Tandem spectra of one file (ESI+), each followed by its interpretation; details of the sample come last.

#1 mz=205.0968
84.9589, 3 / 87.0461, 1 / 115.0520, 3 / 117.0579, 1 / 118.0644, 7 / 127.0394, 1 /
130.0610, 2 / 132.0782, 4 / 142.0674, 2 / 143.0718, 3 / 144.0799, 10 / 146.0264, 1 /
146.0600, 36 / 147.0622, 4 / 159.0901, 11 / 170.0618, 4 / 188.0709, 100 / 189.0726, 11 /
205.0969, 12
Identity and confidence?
Mass differences fit CH2O2 to 159.0901. Ion formula C11H13N2O2+; adduct and structure open. This scan alone may not settle the call. RT 0.7 min.

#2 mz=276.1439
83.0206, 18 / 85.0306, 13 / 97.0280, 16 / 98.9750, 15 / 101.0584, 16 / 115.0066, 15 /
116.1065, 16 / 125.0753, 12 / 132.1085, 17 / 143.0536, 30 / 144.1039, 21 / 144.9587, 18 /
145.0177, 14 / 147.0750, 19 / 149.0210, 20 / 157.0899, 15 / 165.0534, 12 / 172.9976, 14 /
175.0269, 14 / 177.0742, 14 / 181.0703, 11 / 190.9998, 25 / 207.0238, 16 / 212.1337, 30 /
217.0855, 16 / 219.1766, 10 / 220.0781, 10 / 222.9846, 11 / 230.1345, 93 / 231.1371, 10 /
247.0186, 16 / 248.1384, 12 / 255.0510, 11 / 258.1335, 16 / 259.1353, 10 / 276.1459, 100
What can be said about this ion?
Mass differences fit H2O to 258.1335. Low-mass fragments fit 116.1065 C6H14NO+, 97.0280 C5H5O2+. Formula: undetermined. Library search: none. RT 0.7 min.

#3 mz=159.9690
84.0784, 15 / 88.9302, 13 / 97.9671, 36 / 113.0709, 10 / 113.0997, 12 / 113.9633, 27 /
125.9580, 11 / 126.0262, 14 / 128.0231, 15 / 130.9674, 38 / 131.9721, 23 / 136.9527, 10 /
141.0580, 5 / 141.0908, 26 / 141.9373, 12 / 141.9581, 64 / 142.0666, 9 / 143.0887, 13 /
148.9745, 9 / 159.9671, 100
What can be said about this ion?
Reads as inorganic or metal-containing ion. This scan alone may not settle the call. RT 0.7 min.

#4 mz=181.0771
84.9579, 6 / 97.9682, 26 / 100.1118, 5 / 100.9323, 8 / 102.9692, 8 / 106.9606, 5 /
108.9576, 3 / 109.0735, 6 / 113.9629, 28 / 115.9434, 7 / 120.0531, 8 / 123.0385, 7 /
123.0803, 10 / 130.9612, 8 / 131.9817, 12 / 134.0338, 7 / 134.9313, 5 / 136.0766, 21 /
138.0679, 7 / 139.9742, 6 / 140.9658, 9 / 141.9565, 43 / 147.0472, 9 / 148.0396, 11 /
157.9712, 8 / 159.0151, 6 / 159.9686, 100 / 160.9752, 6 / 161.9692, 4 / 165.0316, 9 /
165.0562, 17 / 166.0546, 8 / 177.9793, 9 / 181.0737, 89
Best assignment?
Formula: undetermined. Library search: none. RT 0.7 min.

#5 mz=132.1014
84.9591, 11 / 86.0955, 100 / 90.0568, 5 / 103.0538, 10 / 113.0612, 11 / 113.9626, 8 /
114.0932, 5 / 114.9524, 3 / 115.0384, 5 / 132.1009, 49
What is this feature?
Mass differences fit CH2O2 to 86.0955. Tentatively Leucine, CC(C)CC(N)C(=O)O or a related isomer (C6H13NO2, [M+H]+). Class: Carboxylic acids and derivatives. RT 0.8 min.
Ranked candidates for C6H13NO2 [M+H]+: Leucine, CC(C)CC(N)C(=O)O 0.58 | Isoleucine, CCC(C)C(N)C(=O)O 0.05 | other 0.37

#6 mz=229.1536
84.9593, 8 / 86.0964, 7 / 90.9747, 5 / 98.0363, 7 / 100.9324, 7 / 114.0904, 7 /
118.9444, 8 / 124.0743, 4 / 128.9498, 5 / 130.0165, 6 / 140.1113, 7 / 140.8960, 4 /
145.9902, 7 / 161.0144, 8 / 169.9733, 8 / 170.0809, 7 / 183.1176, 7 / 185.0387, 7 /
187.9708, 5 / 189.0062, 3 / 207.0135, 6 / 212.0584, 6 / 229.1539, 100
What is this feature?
Best ion formula, uncertain: C11H21N2O3+. This scan alone may not settle the call. RT 0.8 min.

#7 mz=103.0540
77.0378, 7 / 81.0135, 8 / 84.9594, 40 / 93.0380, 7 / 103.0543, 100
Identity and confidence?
Ion formula C8H7+; adduct and structure open. May be an in-source fragment. RT 0.8 min.

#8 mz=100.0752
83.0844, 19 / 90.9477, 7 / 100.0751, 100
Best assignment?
Ion formula C5H10NO+; adduct and structure open. This scan alone may not settle the call. RT 1.1 min.

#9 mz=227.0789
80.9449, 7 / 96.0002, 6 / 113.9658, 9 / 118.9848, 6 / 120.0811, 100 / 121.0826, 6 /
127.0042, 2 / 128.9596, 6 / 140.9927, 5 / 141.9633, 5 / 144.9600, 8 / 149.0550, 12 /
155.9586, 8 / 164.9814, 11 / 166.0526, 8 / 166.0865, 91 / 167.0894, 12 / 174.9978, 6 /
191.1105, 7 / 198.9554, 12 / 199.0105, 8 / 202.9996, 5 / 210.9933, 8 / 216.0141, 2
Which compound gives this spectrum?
Likely formula C11H12N2O2 ([M+Na]+, ion C11H12N2NaO2+). This ion alone may not settle the call. RT 1.2 min.

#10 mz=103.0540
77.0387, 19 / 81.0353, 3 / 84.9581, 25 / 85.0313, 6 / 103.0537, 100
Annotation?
Ion formula C8H7+; adduct and structure open. May be an in-source fragment. RT 1.2 min.

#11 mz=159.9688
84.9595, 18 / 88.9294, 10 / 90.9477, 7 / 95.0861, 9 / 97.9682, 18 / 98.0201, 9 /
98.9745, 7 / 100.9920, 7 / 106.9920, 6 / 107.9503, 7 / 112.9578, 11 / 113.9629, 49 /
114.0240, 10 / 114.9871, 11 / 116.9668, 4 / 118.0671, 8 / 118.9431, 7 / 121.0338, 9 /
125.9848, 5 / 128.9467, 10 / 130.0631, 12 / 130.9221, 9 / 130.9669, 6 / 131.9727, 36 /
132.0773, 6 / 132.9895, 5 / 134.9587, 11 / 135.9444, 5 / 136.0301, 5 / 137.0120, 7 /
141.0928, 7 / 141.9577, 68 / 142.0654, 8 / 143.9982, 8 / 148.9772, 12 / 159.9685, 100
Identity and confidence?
Reads as inorganic or metal-containing ion. RT 1.3 min.

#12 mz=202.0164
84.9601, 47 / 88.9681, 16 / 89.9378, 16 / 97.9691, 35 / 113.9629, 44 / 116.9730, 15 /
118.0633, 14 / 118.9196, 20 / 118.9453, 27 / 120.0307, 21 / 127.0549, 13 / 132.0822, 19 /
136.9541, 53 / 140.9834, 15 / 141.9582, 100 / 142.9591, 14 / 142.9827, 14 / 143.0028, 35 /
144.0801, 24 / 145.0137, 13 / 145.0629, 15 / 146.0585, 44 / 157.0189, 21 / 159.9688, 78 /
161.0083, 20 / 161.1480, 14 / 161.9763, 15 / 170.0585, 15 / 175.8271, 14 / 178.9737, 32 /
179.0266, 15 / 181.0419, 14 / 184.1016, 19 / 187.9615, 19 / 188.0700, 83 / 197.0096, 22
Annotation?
Mass differences fit C3H6 to 159.9688. Best ion formula, uncertain: C7H8NO4S+. This scan alone may not settle the call. Some main peaks are unassigned, so the spectrum may be mixed. RT 1.3 min.

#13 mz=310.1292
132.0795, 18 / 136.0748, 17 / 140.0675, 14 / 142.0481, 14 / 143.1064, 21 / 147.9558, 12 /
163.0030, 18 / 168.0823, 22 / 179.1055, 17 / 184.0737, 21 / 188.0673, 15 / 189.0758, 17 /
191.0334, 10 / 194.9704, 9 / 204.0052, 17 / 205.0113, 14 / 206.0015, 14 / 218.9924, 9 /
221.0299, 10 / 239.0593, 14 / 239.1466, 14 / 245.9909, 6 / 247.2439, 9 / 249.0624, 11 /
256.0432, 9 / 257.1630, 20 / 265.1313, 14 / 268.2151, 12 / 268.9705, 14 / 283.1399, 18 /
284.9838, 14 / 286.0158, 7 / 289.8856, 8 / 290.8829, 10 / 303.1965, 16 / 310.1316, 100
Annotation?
Low-mass fragments fit 143.1064 C8H15O2+, 136.0748 C8H10NO+. Formula: undetermined. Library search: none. RT 1.4 min.

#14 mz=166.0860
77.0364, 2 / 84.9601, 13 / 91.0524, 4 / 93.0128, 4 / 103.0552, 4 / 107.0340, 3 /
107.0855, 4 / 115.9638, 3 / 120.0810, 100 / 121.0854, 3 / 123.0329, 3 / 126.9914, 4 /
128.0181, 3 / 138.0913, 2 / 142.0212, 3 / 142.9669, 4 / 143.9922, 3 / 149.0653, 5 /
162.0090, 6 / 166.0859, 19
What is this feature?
Mass differences fit CH2O2 to 120.0810. [M+H]+ of C9H11NO2: Phenylalanine, NC(Cc1ccccc1)C(=O)O. Class: Carboxylic acids and derivatives. This scan alone may not settle the call. RT 1.7 min.
Ranked candidates for C9H11NO2 [M+H]+: Phenylalanine, NC(Cc1ccccc1)C(=O)O 0.92 | other 0.08

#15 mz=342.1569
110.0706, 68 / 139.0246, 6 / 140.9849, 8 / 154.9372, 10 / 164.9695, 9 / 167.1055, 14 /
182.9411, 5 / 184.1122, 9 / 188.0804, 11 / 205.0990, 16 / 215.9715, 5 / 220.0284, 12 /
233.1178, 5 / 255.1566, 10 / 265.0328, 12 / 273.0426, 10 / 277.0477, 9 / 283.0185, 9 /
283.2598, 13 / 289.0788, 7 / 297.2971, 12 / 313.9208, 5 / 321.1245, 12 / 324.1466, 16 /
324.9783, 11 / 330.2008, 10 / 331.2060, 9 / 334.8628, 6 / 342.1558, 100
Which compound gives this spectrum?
Best ion formula, uncertain: C17H20N5O3+. This scan alone may not settle the call. RT 1.7 min.

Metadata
Source: Homo sapiens
MS platform: maXis 4G
Preparation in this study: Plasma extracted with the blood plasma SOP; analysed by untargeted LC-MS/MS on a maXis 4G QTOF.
Clinical group: healthy
Material: blood plasma
Study: Nobel twin study blood plasma
Tags: blood, serum, twins, NAFLD, Cirrhosis
